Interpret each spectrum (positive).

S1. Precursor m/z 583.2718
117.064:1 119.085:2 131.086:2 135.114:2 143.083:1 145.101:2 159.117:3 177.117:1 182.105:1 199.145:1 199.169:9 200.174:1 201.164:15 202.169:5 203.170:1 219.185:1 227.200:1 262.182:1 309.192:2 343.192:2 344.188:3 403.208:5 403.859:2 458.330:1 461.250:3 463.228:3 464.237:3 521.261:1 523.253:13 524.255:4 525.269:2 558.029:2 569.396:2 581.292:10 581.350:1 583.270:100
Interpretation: Ion formula probably C27H44NaO12+. Retention 5.7 min.
Fragment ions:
- 583.270 = C27H44NaO12+ precursor
- 525.269 = C27H41O10+
- 523.253 = C27H39O10+
- 463.228 = C23H36NaO8+
- 461.250 = C24H38NaO7+
- 403.208 = C21H32NaO6+
- 227.200 = C14H27O2+
- 199.169 = C12H23O2+
- 159.117 = C12H15+
- 145.101 = C11H13+
- 131.086 = C10H11+
- 119.085 = C9H11+

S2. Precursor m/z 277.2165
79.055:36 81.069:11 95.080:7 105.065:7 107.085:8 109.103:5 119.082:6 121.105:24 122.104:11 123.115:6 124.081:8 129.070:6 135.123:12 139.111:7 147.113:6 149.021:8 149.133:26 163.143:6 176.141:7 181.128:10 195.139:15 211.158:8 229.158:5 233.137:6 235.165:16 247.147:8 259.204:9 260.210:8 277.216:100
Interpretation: Ion formula C18H29O2+; adduct and structure open. Retention 5.5 min.

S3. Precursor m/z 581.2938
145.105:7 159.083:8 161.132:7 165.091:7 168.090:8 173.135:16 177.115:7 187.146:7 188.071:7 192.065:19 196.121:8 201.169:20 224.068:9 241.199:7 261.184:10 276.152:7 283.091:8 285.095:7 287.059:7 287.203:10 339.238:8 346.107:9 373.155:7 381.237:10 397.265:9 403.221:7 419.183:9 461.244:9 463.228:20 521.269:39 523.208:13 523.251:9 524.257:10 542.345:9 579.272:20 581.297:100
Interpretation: Low-mass fragments fit 161.132 C12H17+. Retention 5.6 min.

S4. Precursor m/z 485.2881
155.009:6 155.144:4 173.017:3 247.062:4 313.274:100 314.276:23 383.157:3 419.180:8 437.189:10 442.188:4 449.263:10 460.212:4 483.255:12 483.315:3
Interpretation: Tentatively the lipid LPG 16:0 (C22H45O9P, [M+H]+). This scan alone may not settle the call. Retention 5.6 min.
Fragment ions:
- 313.274 = C19H37O3+

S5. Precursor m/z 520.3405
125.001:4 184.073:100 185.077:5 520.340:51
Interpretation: Ion C26H51NO7P+, likely [M+H]+ of C26H50NO7P; structure open. Class: Glycerophospholipids. Retention 5.7 min.
Fragment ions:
- 520.340 = C26H51NO7P+ precursor
- 184.073 = C5H15NO4P+

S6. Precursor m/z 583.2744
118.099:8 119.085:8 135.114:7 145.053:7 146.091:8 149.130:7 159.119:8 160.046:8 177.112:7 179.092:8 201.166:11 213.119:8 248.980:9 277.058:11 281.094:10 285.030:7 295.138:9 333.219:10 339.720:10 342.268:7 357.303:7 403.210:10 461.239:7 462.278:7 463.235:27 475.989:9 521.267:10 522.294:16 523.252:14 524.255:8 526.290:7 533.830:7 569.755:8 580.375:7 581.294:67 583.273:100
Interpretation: Ion formula probably C27H44NaO12+. This scan alone may not settle the call. Retention 5.6 min.

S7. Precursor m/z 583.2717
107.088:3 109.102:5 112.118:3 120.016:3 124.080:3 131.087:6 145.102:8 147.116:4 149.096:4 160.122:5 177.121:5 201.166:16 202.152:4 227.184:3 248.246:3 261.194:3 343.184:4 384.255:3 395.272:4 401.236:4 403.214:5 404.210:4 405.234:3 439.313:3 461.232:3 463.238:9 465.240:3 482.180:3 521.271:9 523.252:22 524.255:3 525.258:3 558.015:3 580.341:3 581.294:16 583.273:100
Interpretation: Ion formula probably C27H44NaO12+. This scan alone may not settle the call. Retention 5.7 min.

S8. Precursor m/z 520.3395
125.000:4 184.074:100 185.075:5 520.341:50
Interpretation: Likely the lipid LPC 18:2 (C26H50NO7P, [M+H]+). Retention 5.7 min.
Fragment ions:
- 520.341 = C26H51NO7P+ precursor
- 184.074 = C5H15NO4P+
- 125.000 = C2H6O4P+

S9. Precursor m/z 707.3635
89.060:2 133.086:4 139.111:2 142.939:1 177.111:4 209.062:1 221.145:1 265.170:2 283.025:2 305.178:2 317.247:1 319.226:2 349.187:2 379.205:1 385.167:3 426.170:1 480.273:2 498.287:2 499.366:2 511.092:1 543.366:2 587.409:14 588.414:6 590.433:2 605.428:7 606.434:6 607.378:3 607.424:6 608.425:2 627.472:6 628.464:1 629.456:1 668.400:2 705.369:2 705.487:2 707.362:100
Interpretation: Low-mass fragments fit 133.086 C6H13O3+. Commonly read as 133.086 (polyethylene glycol unit), though other structures fit. Retention 5.7 min.

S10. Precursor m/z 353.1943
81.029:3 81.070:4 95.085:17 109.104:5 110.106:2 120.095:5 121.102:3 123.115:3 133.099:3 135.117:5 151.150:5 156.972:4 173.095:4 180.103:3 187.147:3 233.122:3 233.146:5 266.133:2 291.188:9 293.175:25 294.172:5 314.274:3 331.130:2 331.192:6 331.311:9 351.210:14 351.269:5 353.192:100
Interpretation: Ion formula probably C17H30NaO6+. This scan alone may not settle the call. Retention 5.7 min.

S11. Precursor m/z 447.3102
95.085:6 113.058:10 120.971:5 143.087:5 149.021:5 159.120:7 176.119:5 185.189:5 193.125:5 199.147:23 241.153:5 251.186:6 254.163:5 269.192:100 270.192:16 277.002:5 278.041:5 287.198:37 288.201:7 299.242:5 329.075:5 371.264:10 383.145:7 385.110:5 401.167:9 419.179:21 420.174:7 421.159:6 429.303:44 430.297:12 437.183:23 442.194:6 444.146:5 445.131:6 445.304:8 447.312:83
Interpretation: Ion formula C27H43O5+; adduct and structure open. Retention 5.6 min.

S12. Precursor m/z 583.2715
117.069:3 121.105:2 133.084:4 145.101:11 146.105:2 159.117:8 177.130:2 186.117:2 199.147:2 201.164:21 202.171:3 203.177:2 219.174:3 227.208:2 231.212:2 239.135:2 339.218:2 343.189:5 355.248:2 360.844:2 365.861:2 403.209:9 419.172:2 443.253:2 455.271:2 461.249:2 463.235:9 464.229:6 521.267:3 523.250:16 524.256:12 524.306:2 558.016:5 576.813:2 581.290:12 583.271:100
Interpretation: Ion C27H44NaO12+, likely [M+Na]+ of C27H44O12; structure open. Retention 5.7 min.
Fragment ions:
- 583.271 = C27H44NaO12+ precursor
- 524.256 = C25H41NaO10+•
- 523.250 = C25H40NaO10+
- 461.249 = C24H38NaO7+
- 403.209 = C21H32NaO6+
- 355.248 = C20H35O5+
- 219.174 = C15H23O+
- 202.171 = C15H22+•
- 201.164 = C15H21+
- 199.147 = C15H19+
- 159.117 = C12H15+
- 145.101 = C11H13+
- 117.069 = C9H9+

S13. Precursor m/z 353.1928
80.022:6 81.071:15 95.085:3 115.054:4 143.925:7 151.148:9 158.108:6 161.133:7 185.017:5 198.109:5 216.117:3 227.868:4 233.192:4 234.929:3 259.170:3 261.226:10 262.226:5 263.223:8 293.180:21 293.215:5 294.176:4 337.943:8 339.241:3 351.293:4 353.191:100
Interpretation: Ion formula probably C17H30NaO6+. This scan alone may not settle the call. Retention 5.6 min.

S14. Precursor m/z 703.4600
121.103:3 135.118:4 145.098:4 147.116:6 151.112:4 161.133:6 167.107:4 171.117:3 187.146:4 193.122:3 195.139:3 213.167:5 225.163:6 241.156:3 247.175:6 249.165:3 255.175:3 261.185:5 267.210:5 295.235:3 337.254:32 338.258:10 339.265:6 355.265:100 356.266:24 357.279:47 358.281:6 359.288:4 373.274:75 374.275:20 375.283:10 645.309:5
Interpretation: Low-mass fragments fit 161.133 C12H17+, 147.116 C11H15+. Retention 5.5 min.

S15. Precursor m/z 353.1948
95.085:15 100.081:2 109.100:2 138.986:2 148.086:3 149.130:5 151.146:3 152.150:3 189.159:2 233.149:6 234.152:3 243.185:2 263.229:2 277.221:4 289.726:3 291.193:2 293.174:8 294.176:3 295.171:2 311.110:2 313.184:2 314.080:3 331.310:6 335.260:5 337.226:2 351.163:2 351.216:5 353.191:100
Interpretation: Ion formula probably C17H30NaO6+. This scan alone may not settle the call. Retention 5.7 min.

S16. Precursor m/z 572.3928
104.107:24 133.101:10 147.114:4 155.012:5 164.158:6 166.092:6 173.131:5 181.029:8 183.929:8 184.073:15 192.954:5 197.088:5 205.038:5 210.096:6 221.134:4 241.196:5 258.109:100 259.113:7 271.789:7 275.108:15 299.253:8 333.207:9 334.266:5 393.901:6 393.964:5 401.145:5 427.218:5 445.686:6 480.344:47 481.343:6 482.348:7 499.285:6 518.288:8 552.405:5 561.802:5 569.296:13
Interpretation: Low-mass fragments fit 133.101 C10H13+, 104.107 C5H14NO+. Commonly read as 104.107 (choline), though other structures fit. Retention 5.6 min.

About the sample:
Sample origin: Homo sapiens
Acquired on: maXis impact HD
Preparation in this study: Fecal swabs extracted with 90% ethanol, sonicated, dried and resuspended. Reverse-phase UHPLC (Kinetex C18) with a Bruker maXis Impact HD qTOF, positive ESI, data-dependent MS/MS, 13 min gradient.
Material: stool (fecal swab)
Extract: 90% ethanol-water
Method: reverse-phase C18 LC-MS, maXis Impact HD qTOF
Dataset: American Gut Phase 1 - Metabolomics
